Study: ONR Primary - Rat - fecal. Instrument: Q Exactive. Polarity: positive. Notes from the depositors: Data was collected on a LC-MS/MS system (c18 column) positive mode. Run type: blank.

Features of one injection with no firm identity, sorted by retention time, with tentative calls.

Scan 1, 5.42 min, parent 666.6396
strong (>30%): 311.2939 [C20H39O2+]
medium (5-30%): 226.9521 90.9766 158.9643 334.2357 453.8051 539.3028
Annotation?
Tentative composition C42H84NO4+. Likely class: Fatty Acyls. Estimated probability 0.86.
Possible structures for C42H84NO4 [M]+ (probability): 11% dimethylbis[2-(octadecanoyloxy)ethyl]azanium, CCCCCCCCCCCCCCCCCC(=O)OCC[N+](C)(C)CCOC(=O)CCCCCCCCCCCCCCCCC; 89% something else

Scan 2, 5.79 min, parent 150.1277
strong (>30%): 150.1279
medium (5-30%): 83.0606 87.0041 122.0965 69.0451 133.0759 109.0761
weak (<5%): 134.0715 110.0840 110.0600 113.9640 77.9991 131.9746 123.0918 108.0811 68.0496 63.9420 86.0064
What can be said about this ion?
The ion is C10H16N+. A better scan would help confirm this.

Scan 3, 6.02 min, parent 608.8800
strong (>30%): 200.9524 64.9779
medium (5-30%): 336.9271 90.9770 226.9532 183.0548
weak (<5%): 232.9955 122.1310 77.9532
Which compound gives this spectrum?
Likely inorganic or metal-containing ion. Estimated probability 0.80.

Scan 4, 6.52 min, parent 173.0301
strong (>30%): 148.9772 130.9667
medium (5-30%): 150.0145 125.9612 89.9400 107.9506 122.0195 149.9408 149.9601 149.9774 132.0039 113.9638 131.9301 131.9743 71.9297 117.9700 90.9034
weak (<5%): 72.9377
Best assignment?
Likely inorganic or metal-containing ion. Estimated probability 0.80.

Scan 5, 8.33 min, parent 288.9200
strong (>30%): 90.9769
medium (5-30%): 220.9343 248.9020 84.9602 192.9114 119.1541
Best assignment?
Likely inorganic or metal-containing ion. Estimated probability 0.80.

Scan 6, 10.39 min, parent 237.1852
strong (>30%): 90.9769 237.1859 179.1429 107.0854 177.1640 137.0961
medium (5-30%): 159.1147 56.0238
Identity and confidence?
Tentative composition C15H25O2+.

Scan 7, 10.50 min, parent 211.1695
strong (>30%): 128.9509 99.0442 [C5H7O2+] 146.9614 211.1697 [C13H23O2+ (precursor)] 111.0807 [C7H11O+] 101.0962 [C6H13O+]
medium (5-30%): 83.0857 [C6H11+] 193.1586 [C13H21O+ loss of H2O] 155.1067 [C9H15O2+ loss of C4H8] 88.9687 119.9573 85.0288 [C4H5O2+] 97.0648 [C6H9O+] 69.0703 [C5H9+] 109.1014 [C8H13+] 55.0548 [C4H7+]
weak (<5%): 95.0858 [C7H11+] 73.0653 [C4H9O+]
What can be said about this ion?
C13H23O2+; most likely C13H22O2 as [M+H]+. No structure assigned. A better scan would help confirm this. Estimated probability 0.89.

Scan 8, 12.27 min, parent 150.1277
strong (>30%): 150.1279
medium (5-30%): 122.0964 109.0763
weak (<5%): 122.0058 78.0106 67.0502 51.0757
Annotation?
The ion is C10H16N+.

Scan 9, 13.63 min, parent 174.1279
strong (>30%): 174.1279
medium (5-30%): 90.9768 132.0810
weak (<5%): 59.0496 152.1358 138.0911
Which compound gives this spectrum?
C12H16N+; most likely C12H15N as [M+H]+. No structure assigned.

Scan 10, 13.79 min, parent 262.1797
strong (>30%): 262.1803 [C16H24NO2+ (precursor)]
medium (5-30%): 58.0657 [C3H8N+] 91.9142
weak (<5%): 189.0908 [C12H13O2+ loss of C4H11N] 57.0704 [C4H9+] 179.1066 [C11H15O2+ loss of C5H9N] 248.9735 225.1059 131.9051 91.9087
What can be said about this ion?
Tentative composition C16H24NO2+. Estimated probability 0.80.
